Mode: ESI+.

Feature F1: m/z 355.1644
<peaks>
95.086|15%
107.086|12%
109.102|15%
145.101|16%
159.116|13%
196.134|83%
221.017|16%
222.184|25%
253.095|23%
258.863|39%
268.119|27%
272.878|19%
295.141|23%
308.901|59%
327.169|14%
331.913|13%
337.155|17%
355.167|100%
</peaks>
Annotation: Neutral losses: H2O to 337.155. By mass alone: 109.102 C8H13+, 107.086 C8H11+, 95.086 C7H11+. It comes off at 11.9 min.

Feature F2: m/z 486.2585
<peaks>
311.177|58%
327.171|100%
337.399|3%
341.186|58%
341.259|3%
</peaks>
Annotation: Ranked ion formulas (unconfirmed): C22H42NNaO7P+ (89% of fragment height). It comes off at 11.9 min.

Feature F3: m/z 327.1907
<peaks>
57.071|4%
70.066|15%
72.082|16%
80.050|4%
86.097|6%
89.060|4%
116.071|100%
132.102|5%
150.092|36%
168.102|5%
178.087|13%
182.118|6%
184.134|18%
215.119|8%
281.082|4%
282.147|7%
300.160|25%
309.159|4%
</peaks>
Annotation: Best ion formula, uncertain: C16H27N2O5+. Estimated probability 0.56. It comes off at 11.9 min.
Peaks: 215.119 = C13H15N2O+; 184.134 = C10H18NO2+; 182.118 = C10H16NO2+; 178.087 = C10H12NO2+; 168.102 = C9H14NO2+; 150.092 = C9H12NO+; 132.102 = C6H14NO2+; 116.071 = C5H10NO2+; 89.060 = C4H9O2+; 86.097 = C5H12N+; 72.082 = C4H10N+; 70.066 = C4H8N+

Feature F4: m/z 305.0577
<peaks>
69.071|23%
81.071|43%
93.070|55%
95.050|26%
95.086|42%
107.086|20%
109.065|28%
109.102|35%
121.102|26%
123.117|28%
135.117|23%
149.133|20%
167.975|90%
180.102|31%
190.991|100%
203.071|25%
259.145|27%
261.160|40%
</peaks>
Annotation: By mass alone: 109.065 C7H9O+, 107.086 C8H11+, 95.086 C7H11+, 95.050 C6H7O+, 93.070 C7H9+, 81.071 C6H9+. It comes off at 11.9 min.

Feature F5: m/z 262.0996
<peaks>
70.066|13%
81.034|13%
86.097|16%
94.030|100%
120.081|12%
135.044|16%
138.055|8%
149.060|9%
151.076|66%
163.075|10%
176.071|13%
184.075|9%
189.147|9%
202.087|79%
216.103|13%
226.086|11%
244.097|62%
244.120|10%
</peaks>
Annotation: By mass alone: 120.081 C8H10N+, 94.030 C5H4NO+, 81.034 C5H5O+, 70.066 C4H8N+. It comes off at 11.9 min.

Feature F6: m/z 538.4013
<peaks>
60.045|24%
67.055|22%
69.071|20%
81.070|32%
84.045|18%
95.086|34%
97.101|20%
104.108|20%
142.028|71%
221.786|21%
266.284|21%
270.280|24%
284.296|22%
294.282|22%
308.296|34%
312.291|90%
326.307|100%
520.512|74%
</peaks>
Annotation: By mass alone: 97.101 C7H13+, 95.086 C7H11+, 84.045 C4H6NO+, 81.070 C6H9+, 69.071 C5H9+, 67.055 C5H7+. It comes off at 11.9 min.

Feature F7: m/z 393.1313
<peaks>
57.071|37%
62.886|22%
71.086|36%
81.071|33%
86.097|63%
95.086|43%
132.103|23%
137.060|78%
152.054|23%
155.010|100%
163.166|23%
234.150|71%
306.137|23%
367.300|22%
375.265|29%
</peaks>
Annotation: By mass alone: 95.086 C7H11+, 86.097 C5H12N+, 81.071 C6H9+, 71.086 C5H11+, 57.071 C4H9+. It comes off at 11.9 min.

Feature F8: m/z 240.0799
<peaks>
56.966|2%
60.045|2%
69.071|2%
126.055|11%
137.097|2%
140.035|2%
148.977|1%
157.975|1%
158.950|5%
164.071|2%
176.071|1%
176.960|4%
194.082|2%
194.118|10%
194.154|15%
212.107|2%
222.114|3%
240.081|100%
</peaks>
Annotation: By mass alone: 137.097 C9H13O+, 126.055 C6H8NO2+, 69.071 C5H9+, 60.045 C2H6NO+. It comes off at 11.9 min.

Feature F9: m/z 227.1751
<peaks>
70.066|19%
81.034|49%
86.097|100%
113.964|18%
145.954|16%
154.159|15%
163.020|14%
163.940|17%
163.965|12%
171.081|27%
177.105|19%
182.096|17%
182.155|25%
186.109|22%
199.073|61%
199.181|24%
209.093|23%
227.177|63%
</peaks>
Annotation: Best ion formula, uncertain: C12H23N2O2+. It comes off at 11.9 min.

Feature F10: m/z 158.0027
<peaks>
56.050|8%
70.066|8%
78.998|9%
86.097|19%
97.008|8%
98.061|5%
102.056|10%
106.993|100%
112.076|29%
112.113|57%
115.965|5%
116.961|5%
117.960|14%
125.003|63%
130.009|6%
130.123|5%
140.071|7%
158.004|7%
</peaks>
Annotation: No annotation. It comes off at 11.9 min.

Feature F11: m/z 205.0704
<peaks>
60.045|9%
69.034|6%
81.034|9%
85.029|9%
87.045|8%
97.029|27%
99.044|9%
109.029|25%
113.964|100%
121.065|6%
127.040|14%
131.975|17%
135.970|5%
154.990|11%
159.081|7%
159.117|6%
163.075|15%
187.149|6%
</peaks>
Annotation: C8H13O6+; most likely C8H12O6 as [M+H]+. No structure assigned. It comes off at 11.9 min.

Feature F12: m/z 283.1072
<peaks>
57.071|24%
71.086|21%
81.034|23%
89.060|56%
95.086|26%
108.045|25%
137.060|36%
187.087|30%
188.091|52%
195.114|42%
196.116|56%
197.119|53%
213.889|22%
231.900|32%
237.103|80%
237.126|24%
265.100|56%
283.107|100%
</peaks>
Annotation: Best ion formula, uncertain: C16H15N2O3+. It comes off at 11.9 min.

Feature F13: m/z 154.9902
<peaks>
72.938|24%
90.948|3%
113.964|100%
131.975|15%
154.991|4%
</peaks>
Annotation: Likely inorganic or metal-containing ion. Estimated probability 0.80. It comes off at 11.9 min.

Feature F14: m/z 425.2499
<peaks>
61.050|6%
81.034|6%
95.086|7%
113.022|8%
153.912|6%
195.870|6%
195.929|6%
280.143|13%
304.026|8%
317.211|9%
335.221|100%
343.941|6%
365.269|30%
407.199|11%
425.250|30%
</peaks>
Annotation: By mass alone: 95.086 C7H11+, 81.034 C5H5O+. It comes off at 11.9 min.

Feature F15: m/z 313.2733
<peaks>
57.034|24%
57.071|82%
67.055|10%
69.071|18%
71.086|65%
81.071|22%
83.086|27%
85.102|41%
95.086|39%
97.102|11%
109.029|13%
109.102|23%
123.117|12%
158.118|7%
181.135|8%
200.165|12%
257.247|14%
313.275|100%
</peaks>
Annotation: Probably MG 16:0, C19H38O4, as [M+H-H2O]+. Estimated probability 0.82. It comes off at 11.9 min.
Peaks: 313.275 = C19H37O3+ (precursor); 123.117 = C9H15+; 109.102 = C8H13+; 97.102 = C7H13+; 95.086 = C7H11+; 85.102 = C6H13+; 83.086 = C6H11+; 81.071 = C6H9+; 71.086 = C5H11+; 69.071 = C5H9+; 67.055 = C5H7+; 57.071 = C4H9+; 57.034 = C3H5O+

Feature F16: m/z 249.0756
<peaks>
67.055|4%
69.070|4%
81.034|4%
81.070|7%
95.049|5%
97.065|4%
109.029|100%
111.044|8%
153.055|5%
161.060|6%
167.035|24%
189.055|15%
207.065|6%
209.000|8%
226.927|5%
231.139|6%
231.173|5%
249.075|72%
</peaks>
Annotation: Neutral losses: C2H4O2 to 189.055. Ranked ion formulas (unconfirmed): C13H13O5+ (65% of fragment height). If right, neutral C13H12O5, [M+H]+. Under C13H13O5+: fragment formulas: 189.055 C11H9O3+, 167.035 C8H7O4+, 161.060 C10H9O2+, 153.055 C8H9O3+, 111.044 C6H7O2+, 109.029 C6H5O2+, 97.065 C6H9O+, 95.049 C6H7O+, 81.070 C6H9+, 81.034 C5H5O+, 69.070 C5H9+, 67.055 C5H7+. It comes off at 11.9 min.

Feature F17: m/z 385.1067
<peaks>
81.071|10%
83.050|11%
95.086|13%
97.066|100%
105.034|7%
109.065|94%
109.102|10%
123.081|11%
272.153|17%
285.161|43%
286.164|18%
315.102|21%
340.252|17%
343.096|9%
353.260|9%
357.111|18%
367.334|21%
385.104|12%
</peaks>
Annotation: By mass alone: 123.081 C8H11O+, 109.102 C8H13+, 109.065 C7H9O+, 97.066 C6H9O+, 95.086 C7H11+, 83.050 C5H7O+, 81.071 C6H9+. It comes off at 11.9 min.

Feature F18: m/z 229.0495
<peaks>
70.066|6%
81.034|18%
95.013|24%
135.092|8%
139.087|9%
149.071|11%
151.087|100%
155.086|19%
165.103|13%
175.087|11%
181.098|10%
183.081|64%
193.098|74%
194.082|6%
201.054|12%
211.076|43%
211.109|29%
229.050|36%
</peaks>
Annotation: By mass alone: 95.013 C5H3O2+, 81.034 C5H5O+, 70.066 C4H8N+. It comes off at 11.9 min.

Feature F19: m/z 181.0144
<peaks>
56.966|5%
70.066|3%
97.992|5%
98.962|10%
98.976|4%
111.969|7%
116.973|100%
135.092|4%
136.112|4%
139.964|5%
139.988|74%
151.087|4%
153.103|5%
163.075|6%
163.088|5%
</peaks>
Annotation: Likely inorganic or metal-containing ion. Estimated probability 0.80. It comes off at 12.0 min.

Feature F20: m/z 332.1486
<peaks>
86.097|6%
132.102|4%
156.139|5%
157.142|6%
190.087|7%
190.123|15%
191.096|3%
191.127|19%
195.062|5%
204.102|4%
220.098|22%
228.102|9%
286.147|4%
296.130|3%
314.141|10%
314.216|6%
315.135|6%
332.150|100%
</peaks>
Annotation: Best ion formula, uncertain: C18H22NO5+. Estimated probability 0.63. It comes off at 12.0 min.
Peaks: 332.150 = C18H22NO5+ (precursor); 314.141 = C18H20NO4+ (H2O lost); 296.130 = C18H18NO3+ (2 H2O lost); 220.098 = C12H14NO3+; 204.102 = C12H14NO2+; 191.096 = C11H13NO2+•; 190.123 = C12H16NO+; 190.087 = C11H12NO2+; 132.102 = C6H14NO2+; 86.097 = C5H12N+

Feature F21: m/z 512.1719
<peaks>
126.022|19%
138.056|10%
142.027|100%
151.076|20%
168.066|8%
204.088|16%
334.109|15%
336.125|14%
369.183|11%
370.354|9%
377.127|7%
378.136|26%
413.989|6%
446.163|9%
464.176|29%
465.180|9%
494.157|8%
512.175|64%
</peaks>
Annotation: By mass alone: 168.066 C8H10NO3+, 151.076 C9H11O2+, 138.056 C7H8NO2+. It comes off at 12.0 min.

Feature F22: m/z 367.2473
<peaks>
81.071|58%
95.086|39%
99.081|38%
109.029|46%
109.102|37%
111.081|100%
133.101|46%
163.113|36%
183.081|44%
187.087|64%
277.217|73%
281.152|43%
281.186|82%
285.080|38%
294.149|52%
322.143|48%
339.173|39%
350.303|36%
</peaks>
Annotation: Best ion formula, uncertain: C21H35O5+. Estimated probability 0.70. It comes off at 12.0 min.
Peaks: 277.217 = C18H29O2+ (C3H6O3 lost); 183.081 = C13H11O+; 163.113 = C11H15O+; 133.101 = C10H13+; 111.081 = C7H11O+; 109.102 = C8H13+; 109.029 = C6H5O2+; 99.081 = C6H11O+; 95.086 = C7H11+; 81.071 = C6H9+

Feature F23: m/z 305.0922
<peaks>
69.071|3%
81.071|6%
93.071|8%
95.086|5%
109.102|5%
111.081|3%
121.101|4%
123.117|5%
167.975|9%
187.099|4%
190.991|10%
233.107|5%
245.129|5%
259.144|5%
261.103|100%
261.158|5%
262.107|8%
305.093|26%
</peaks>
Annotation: Neutral losses: CO2 to 261.103. By mass alone: 93.071 C7H9+, 81.071 C6H9+. Ranked ion formulas (unconfirmed): C18H13N2O3+ (55% of fragment height). It comes off at 12.0 min.

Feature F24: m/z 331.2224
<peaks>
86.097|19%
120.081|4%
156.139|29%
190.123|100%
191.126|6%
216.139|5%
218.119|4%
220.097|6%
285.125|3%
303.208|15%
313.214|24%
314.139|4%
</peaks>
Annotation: Best ion formula, uncertain: C16H31N2O5+. Another ion of the same compound would help confirm this. It comes off at 12.0 min.

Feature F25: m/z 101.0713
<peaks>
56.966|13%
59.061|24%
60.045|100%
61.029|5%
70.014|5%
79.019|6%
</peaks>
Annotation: Best ion formula, uncertain: C4H9N2O+. Estimated probability 0.88. It comes off at 12.0 min.
Peaks: 60.045 = C2H6NO+ (C2H3N lost); 59.061 = C2H7N2+ (C2H2O lost)

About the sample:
Source given for the study: cereal vinegar sediment (food)
Mass spectrometer: Q Exactive HF-X
Extract: 80% methanol
Material: cereal vinegar sediment
Method: positive mode, HSS T3, Q Exactive HF-X
Project: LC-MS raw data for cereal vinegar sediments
